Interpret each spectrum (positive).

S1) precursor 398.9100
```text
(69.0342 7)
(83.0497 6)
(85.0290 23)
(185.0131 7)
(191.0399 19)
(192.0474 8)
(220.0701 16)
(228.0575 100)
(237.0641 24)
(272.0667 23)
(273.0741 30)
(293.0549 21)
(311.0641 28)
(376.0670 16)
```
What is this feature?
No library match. Formula: undetermined. Small ions: 85.0290 C4H5O2+, 83.0497 C5H7O+, 69.0342 C4H5O+. Retention time: 0.2 min.

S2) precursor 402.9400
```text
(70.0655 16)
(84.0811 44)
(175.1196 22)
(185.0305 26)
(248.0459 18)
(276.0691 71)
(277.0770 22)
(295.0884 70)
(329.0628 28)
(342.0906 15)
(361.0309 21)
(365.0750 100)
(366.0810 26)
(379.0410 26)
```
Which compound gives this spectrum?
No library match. Formula: undetermined. Small ions: 84.0811 C5H10N+, 70.0655 C4H8N+. Retention time: 0.3 min.

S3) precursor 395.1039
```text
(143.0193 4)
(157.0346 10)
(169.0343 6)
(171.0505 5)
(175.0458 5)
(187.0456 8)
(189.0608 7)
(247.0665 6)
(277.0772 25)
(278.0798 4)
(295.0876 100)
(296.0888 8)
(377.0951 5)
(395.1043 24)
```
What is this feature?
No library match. Tentative formulas, best first: C19H20N2NaO4S+ (98% of fragment height). Retention time: 0.4 min.

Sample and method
Species: Rattus norvegicus
MS platform: Q Exactive
Preparation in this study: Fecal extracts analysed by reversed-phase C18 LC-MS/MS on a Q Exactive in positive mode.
Setting: chronic disruption of rhythms
Treatment: prebiotic diet
Material: feces
Study: ONR Primary - Rat - fecal
Tags: ONR, Stool, metabolomics, sleep, GNPS
